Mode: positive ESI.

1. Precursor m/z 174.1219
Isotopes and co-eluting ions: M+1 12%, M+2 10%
above 20% of base peak: 174.122 [C7H16N3O2+ precursor], 87.044 [C4H7O2+], 71.060 [C3H7N2+] | 5-20%: 172.132, 104.071 [C4H10NO2+], 86.060 [C4H8NO+], 76.076 [C3H10NO+], 72.081 [C4H10N+]
Result: Best ion formula, uncertain: C7H16N3O2+. This scan alone may not settle the call. Observed at 574 s. CE 20.
Ranked candidates for C7H15N3O2 [M+H]+: 4-[[amino(dimethylamino)methylidene]amino]butanoic acid, CN(C)C(N)=NCCCC(=O)O: 0.10 | none of these: 0.90

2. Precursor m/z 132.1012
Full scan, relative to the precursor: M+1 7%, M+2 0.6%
above 20% of base peak: 86.096 [C5H12N+], 84.081 [C5H10N+] | 5-20%: 130.086, 87.100 | below 5%: 132.101 [C6H14NO2+ precursor], 85.084, 69.070
Result: Tentatively Leucine, CC(C)CC(N)C(=O)O or a related isomer (C6H13NO2, [M+H]+). Class: Carboxylic acids and derivatives. Observed at 557 s. CE 20.
Ranked candidates for C6H13NO2 [M+H]+: Leucine, CC(C)CC(N)C(=O)O: 0.58 | Isoleucine, CCC(C)C(N)C(=O)O: 0.09 | none of these: 0.33

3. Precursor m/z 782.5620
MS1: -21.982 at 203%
above 20% of base peak: 782.571 [C44H81NO8P+ precursor], 184.072 [C5H15NO4P+] | 5-20%: 116.071 [C5H10NO2+]
Result: Tentatively the lipid PC 36:4 (C44H80NO8P, [M+H]+). Observed at 545 s. CE 20.

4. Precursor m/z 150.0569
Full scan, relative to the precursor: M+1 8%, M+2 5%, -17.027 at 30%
above 20% of base peak: 133.031 [C5H9O2S+], 104.053 [C4H10NS+], 102.055 [C4H8NO2+], 74.024 [C2H4NO2+] | 5-20%: 150.057 [C5H12NO2S+ precursor], 106.049, 87.026 [C4H7S+], 85.028 [C4H5O2+], 84.044 [C4H6NO+], 74.060 [C3H8NO+] | below 5%: 135.025, 134.033, 105.055, 105.037, 105.000, 103.055, 79.053, 77.006, 75.026
Result: [M+H]+ of C5H11NO2S, probably Methionine, CSCCC(N)C(=O)O. Observed at 551 s. CE 20.
Ranked candidates for C5H11NO2S [M+H]+: Methionine, CSCCC(N)C(=O)O: 0.85 | none of these: 0.15

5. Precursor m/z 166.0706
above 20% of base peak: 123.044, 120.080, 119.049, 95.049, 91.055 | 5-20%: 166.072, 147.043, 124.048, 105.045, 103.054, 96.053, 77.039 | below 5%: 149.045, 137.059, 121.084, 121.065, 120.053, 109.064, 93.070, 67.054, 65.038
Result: Ion C6H8N5O+, likely [M+H]+ of C6H7N5O; structure open. The spectrum may be mixed. Observed at 569 s. CE 20.

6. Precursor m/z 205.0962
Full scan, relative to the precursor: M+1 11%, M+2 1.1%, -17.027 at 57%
above 20% of base peak: 188.070 [C11H10NO2+], 146.059 [C9H8NO+], 144.080 [C10H10N+], 132.080 [C9H10N+ from *Cc1c[nH]c2ccccc12], 118.065 [C8H8N+ from *c1c[nH]c2ccccc12] | 5-20%: 189.074, 170.059 [C11H8NO+], 159.091 [C10H11N2+ tryptophan immonium], 147.062, 143.072, 142.064 [C10H8N+], 130.064 [C9H8N+ indolylmethyl (quinolinium)], 119.068, 117.069 [C9H9+], 117.057, 115.054 [C9H7+], 91.055 [C7H7+], 85.029 [C4H5O2+] | below 5%: 160.075, 145.083, 133.083, 74.024 [C2H4NO2+]
Result: [M+H]+ of C11H12N2O2, probably Tryptophan, NC(Cc1c[nH]c2ccccc12)C(=O)O. Class: Indoles and derivatives. Observed at 569 s. CE 20.
Ranked candidates for C11H12N2O2 [M+H]+: Tryptophan, NC(Cc1c[nH]c2ccccc12)C(=O)O: 0.82 | none of these: 0.18

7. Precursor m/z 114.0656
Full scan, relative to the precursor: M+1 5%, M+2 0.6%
above 20% of base peak: 114.066 [C4H8N3O+ precursor] | 5-20%: 86.071 [C3H8N3+] | below 5%: 87.073, 72.081, 72.044 [C3H6NO+], 70.065
Result: [M+H]+ of C4H7N3O; best candidate, uncertain: Creatinine, CN1CC(=O)NC1=N. Observed at 572 s. CE 20.
Ranked candidates for C4H7N3O [M+H]+: Creatinine, CN1CC(=O)NC1=N: 0.58 | none of these: 0.42

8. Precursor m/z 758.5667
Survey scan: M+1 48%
above 20% of base peak: 758.568 [C42H81NO8P+ precursor], 184.072 [C5H15NO4P+] | below 5%: 391.103, 185.076
Result: Ion C42H81NO8P+, likely [M+H]+ of C42H80NO8P; structure open. Observed at 557 s. CE 20.

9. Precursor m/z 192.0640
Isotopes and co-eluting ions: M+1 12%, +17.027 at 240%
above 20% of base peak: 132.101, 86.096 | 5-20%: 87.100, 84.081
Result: Best ion formula, uncertain: C10H10NO3+. Another ion of the same compound would help confirm this. Much of the strong signal is not assigned to this ion. Observed at 556 s. CE 20.

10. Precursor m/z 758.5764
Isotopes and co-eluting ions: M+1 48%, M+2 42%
above 20% of base peak: 758.571 [C42H81NO8P+ precursor], 184.072 [C5H15NO4P+] | 5-20%: 185.075
Result: Ion C42H81NO8P+, likely [M+H]+ of C42H80NO8P; structure open. Class: Glycerophospholipids. Observed at 546 s. CE 20.

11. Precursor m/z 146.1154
above 20% of base peak: 107.050, 103.055, 100.113 [C6H14N+], 79.054 [C6H7+], 74.024 [C2H4NO2+]
Result: The ion is C7H16NO2+. Observed at 542 s. CE 20.

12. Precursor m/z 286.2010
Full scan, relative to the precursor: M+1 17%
above 20% of base peak: 286.201 [C15H28NO4+ precursor], 193.997, 104.071 [C4H10NO2+], 85.028 [C4H5O2+] | 5-20%: 284.331, 270.242, 227.127 [C12H19O4+], 203.992, 88.076 [C4H10NO+], 87.044 [C4H7O2+] | below 5%: 268.226, 228.195 [C13H26NO2+], 144.101, 106.086, 105.075, 102.092, 97.102, 95.085, 86.060, 86.032, 81.070, 70.065 [C4H8N+]
Result: Best ion formula, uncertain: C15H28NO4+. Observed at 573 s. CE 20.

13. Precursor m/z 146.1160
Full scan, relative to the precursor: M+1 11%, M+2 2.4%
above 20% of base peak: 146.117 [C7H16NO2+ precursor], 87.044 [C4H7O2+], 85.029 | 5-20%: 144.080, 121.965, 119.049, 118.065, 97.028, 91.054, 88.047, 81.033, 69.034 [C4H5O+] | below 5%: 144.100, 117.056
Result: [M]+ of C7H16NO2; best candidate, uncertain: Acetylcholine, CC(=O)OCC[N+](C)(C)C. Observed at 574 s. CE 20.
Ranked candidates for C7H16NO2 [M]+: Acetylcholine, CC(=O)OCC[N+](C)(C)C: 0.68 | Deoxycarnitine, C[N+](C)(C)CCCC(=O)O: 0.08 | 2-formyloxypropyl(trimethyl)azanium, CC(C[N+](C)(C)C)OC=O: 0.05 | 3-formyloxypropyl(trimethyl)azanium, C[N+](C)(C)CCCOC=O: 0.03 | none of these: 0.16

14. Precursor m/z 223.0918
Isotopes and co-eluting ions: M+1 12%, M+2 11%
above 20% of base peak: 144.064 [C6H10NO3+], 97.028 [C5H5O2+], 85.028 [C4H5O2+]
Result: Best ion formula, uncertain: C7H15N2O6+. Observed at 560 s. CE 20.
Ranked candidates for C7H14N2O6 [M+H]+: NC(=O)NC1OC(CO)C(O)C(O)C1O: 0.33 | none of these: 0.67

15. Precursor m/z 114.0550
above 20% of base peak: 70.065 [C4H8N+] | 5-20%: 68.049 [C4H6N+] | below 5%: 71.069
Result: Ion C5H8NO2+, likely [M+H]+ of C5H7NO2; structure open. Observed at 561 s. CE 20.
Ranked candidates for C5H7NO2 [M+H]+: 3,4-Dihydro-2H-pyrrole-5-carboxylic acid, O=C(O)C1=NCCC1: 0.24 | 6-oxa-1-azabicyclo[3.2.0]heptan-7-one, O=C1OC2CCCN12: 0.05 | none of these: 0.71

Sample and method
Species: Homo sapiens
MS platform: Bruker Impact II QqTOF
Clinical group: compensated NAFLD-related cirrhosis
Material: serum
Method: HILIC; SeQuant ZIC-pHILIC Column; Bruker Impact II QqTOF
This injection: chromatography: HILIC; SeQuant ZIC-pHILIC Column
Project: Cirrhosis-related metabolomics study
Repository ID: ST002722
